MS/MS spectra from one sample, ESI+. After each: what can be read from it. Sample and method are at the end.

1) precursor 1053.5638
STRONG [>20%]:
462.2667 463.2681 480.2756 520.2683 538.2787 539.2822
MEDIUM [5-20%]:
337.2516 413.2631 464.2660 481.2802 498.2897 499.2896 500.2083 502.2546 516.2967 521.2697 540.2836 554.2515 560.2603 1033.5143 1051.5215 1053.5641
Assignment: Composition C52H90N2NaO14S2+; not identified further. Estimated probability 1.00. RT 5.6 min.

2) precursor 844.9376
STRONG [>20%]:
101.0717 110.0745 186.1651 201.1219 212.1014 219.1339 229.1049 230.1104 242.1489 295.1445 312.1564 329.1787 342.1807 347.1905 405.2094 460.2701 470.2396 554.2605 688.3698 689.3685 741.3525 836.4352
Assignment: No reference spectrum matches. No formula scored well. By mass alone: 101.0717 C4H9N2O+. RT 6.2 min.

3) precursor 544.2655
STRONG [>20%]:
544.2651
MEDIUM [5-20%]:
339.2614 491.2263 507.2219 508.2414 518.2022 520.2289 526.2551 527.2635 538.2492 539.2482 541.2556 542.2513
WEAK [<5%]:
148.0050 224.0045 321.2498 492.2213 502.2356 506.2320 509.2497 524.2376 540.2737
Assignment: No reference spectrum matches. No formula scored well. Precursor loses H2O to 526.2551, 2 H2O to 508.2414. RT 6.5 min.

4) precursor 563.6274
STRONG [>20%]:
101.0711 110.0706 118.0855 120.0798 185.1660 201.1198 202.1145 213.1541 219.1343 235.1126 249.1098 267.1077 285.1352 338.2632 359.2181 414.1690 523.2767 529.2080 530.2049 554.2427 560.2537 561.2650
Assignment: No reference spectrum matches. No formula scored well. By mass alone: 118.0855 C5H12NO2+, 101.0711 C4H9N2O+. RT 6.3 min.

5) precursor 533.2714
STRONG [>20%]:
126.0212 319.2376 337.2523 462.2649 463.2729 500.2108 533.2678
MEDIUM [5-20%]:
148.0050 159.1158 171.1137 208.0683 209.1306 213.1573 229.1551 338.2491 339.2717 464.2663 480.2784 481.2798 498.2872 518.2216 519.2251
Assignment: Best ion formula, uncertain: C27H42NaO9+. A better scan would help confirm this. Estimated probability 0.78. RT 6.0 min.
Peak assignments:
229.1551 C14H22NaO+
463.2729 C26H39O7+ loss of CH3NaO2
533.2678 C27H42NaO9+ precursor

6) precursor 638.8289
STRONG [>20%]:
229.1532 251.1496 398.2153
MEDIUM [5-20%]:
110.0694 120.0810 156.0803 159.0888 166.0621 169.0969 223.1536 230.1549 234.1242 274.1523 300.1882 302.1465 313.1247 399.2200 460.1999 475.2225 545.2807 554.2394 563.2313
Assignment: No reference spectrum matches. No formula scored well. RT 5.9 min.

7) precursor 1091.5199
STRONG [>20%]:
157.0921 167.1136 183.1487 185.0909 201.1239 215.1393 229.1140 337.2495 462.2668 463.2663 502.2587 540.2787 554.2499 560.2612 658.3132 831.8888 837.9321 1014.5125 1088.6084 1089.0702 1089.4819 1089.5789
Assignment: Best ion formula, uncertain: C52H89KN2NaO14S2+. Another ion of the same compound would help confirm this. Estimated probability 0.82. RT 5.9 min.
Peak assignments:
167.1136 C7H16N2NaO+
183.1487 C10H19N2O+

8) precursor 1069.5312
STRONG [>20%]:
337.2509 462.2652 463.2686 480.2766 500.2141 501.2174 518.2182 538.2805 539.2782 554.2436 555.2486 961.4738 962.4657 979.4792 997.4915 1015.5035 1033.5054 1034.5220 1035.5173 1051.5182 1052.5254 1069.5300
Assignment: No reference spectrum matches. No formula scored well. Precursor loses H2O to 1051.5182, 2 H2O to 1033.5054, 3 H2O to 1015.5035. RT 5.6 min.

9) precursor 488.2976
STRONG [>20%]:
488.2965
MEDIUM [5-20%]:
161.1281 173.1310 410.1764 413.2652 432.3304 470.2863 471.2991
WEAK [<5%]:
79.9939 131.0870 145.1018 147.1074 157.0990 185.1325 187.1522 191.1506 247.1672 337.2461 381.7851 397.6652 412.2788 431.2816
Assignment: Best ion formula, uncertain: C26H43NNaO6+. Estimated probability 0.63. RT 6.2 min.
Peak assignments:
131.0870 C10H11+
145.1018 C11H13+
185.1325 C14H17+
413.2652 C24H38NaO4+ loss of C2H5NO2
431.2816 C26H39O5+ loss of H4NNaO
470.2863 C26H41NNaO5+ loss of H2O
488.2965 C26H43NNaO6+ precursor

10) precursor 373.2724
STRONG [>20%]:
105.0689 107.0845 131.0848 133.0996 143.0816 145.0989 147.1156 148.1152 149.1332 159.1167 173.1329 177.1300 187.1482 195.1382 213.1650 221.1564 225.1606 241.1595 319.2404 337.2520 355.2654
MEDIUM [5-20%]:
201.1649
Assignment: [M+H-2H2O]+ of C24H40O5; probably Muricholic acid, CC(CCC(=O)O)C1CCC2C3C(O)C(O)C4CC(O)CCC4(C)C3CCC12C or a near isomer. Estimated probability 0.83. RT 6.5 min.
Peak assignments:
105.0689 C8H9+
107.0845 C8H11+
131.0848 C10H11+
133.0996 C10H13+
147.1156 C11H15+
149.1332 C11H17+
159.1167 C12H15+
173.1329 C13H17+
187.1482 C14H19+ loss of C10H18O3
195.1382 C12H19O2+ loss of C12H18O
201.1649 C15H21+ loss of C9H16O3
213.1650 C16H21+ loss of C8H16O3
241.1595 C17H21O+ loss of C7H16O2
319.2404 C24H31+ loss of 3 H2O
337.2520 C24H33O+ loss of 2 H2O
355.2654 C24H35O2+ loss of H2O
Structure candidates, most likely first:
3a,7k-chenodeoxy-cholic-acid, CC(CCC(=O)O)C1CCC2C3C(=O)CC4CC(O)CCC4(C)C3CCC12C as [M+H-H2O]+ 0.13
Muricholic acid, CC(CCC(=O)O)C1CCC2C3C(O)C(O)C4CC(O)CCC4(C)C3CCC12C as [M+H-2H2O]+ 0.06
CC(CCC(=O)O)C1CCC2C3CC(=O)C4CC(O)CCC4(C)C3CCC12C as [M+H-H2O]+ 0.04
something else 0.77

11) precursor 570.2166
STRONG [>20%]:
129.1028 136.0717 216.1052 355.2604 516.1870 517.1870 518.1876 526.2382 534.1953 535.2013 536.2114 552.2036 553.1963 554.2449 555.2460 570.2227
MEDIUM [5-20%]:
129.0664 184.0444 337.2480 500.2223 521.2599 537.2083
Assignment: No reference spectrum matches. No formula scored well. Precursor loses H2O to 552.2036, 2 H2O to 534.1953, 3 H2O to 516.1870. RT 5.8 min.

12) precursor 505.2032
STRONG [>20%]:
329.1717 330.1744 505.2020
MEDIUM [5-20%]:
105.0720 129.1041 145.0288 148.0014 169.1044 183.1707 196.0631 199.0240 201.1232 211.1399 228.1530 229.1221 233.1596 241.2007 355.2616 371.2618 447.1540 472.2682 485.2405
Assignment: Best ion formula, uncertain: C24H34NaO10+. A better scan would help confirm this. Estimated probability 0.78. RT 6.0 min.
Peak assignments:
145.0288 C9H5O2+
199.0240 C8H7O6+
201.1232 C12H18NaO+
329.1717 C18H26NaO4+ loss of C6H8O6
505.2020 C24H34NaO10+ precursor

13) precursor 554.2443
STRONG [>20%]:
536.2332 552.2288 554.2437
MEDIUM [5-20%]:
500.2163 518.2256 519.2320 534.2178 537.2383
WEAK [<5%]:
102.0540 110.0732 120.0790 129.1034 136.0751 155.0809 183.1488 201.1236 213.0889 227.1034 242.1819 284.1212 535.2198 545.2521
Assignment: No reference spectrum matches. No formula scored well. Precursor loses H2O to 536.2332, 2 H2O to 518.2256, 3 H2O to 500.2163. By mass alone: 102.0540 C4H8NO2+. RT 5.4 min.

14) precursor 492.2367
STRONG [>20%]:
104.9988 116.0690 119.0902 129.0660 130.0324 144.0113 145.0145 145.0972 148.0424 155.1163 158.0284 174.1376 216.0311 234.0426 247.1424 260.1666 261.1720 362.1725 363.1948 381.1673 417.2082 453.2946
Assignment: Ion C21H38N3O8S+, likely [M+H]+ of C21H37N3O8S; structure open. A better scan would help confirm this. Estimated probability 0.86. RT 6.1 min.
Peak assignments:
116.0690 C5H10NO2+
119.0902 C6H15S+
129.0660 C5H9N2O2+
130.0324 C5H8NOS+
144.0113 C5H6NO2S+
145.0972 C6H13N2O2+
148.0424 C5H10NO2S+
155.1163 C8H15N2O+
234.0426 C8H12NO5S+
247.1424 C14H19N2O2+
363.1948 C16H31N2O5S+ loss of C5H7NO3
417.2082 C19H33N2O6S+ loss of C2H5NO2
Structure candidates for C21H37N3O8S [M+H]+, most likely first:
CCCCCCCCOC(=O)CCSCC(NC(=O)CCC(N)C(=O)O)C(=O)NCC(=O)O (in silico) 0.09
CCCCC(CC)COC(=O)CCSCC(NC(=O)CCC(N)C(=O)O)C(=O)NCC(=O)O (in silico) 0.05
something else 0.86

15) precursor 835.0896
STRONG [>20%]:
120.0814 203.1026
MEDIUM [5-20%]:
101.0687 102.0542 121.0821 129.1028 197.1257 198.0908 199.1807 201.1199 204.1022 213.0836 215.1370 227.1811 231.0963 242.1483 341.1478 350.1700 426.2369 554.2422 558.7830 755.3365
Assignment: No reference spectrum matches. No formula scored well. By mass alone: 102.0542 C4H8NO2+. RT 5.4 min.

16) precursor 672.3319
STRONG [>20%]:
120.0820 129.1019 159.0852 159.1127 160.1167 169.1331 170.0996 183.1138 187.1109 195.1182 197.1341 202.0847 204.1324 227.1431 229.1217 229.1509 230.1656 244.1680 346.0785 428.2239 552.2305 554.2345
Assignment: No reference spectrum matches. No formula scored well. RT 5.3 min.

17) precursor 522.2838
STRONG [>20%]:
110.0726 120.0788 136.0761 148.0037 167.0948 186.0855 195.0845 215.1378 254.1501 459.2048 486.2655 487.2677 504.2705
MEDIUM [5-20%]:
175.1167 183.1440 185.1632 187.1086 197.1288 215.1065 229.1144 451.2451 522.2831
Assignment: Composition C26H45NNaO6S+; not identified further. A better scan would help confirm this. Estimated probability 0.95. RT 5.4 min.
Peak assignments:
136.0761 C8H10NO+
175.1167 C9H19OS+
187.1086 C11H16NaO+
254.1501 C15H21NNaO+
451.2451 C23H40NaO5S+ loss of C3H5NO
504.2705 C26H43NNaO5S+ loss of H2O
522.2831 C26H45NNaO6S+ precursor

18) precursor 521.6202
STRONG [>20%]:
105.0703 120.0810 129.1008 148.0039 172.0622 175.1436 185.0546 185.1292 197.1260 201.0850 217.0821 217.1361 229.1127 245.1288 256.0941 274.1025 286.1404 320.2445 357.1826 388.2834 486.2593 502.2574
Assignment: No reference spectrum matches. No formula scored well. By mass alone: 105.0703 C8H9+. RT 6.0 min.

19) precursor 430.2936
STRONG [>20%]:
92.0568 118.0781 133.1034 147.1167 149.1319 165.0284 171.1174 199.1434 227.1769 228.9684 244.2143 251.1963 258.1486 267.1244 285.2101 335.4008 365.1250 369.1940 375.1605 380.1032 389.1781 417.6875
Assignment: Composition C26H40NO4+; not identified further. A better scan would help confirm this. RT 6.3 min.

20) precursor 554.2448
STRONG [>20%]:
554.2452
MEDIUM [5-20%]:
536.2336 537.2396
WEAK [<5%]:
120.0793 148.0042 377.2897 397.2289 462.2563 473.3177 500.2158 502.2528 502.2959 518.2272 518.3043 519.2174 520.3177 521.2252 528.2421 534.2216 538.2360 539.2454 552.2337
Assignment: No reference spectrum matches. Tentative formulas, best first: C23H40NO14+ 0.70. If right, neutral C23H39NO14, [M+H]+. If C23H40NO14+: assigned ions: 536.2336 C23H38NO13+, 518.2272 C23H36NO12+, 500.2158 C23H34NO11+. Precursor loses H2O to 536.2336, 2 H2O to 518.2272, 3 H2O to 500.2158. RT 6.1 min.

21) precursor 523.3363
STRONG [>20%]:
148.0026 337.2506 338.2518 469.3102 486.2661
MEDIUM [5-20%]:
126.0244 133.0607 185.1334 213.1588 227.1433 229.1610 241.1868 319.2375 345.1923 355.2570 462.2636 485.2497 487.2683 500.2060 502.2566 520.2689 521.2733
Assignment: Best ion formula, uncertain: C28H47N2O7+. Estimated probability 0.54. RT 5.9 min.
Peak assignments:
133.0607 C4H9N2O3+
185.1334 C14H17+
213.1588 C11H21N2O2+
227.1433 C16H19O+
319.2375 C19H31N2O2+
337.2506 C19H33N2O3+ loss of C9H14O4
338.2518 C16H36NO6+ loss of C12H11NO
345.1923 C17H29O7+ loss of C11H18N2
355.2570 C19H35N2O4+ loss of C9H12O3
469.3102 C28H41N2O4+ loss of 3 H2O

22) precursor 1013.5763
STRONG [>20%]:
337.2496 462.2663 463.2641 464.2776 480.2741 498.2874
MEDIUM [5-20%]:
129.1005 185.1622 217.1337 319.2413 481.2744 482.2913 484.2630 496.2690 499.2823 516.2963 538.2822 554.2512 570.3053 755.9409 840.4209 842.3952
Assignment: Best ion formula, uncertain: C52H89N2O13S2+. Another ion of the same compound would help confirm this. Estimated probability 0.74. RT 5.9 min.
Peak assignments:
217.1337 C13H17N2O+

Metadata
Organism or sample type: Mus musculus
Acquired on: maXis
Preparation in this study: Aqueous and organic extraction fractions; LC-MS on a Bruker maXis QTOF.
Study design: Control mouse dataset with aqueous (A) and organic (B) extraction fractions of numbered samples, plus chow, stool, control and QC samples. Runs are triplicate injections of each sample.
Extract: aqueous
Project: Mouse dataset
Tags: Mouse
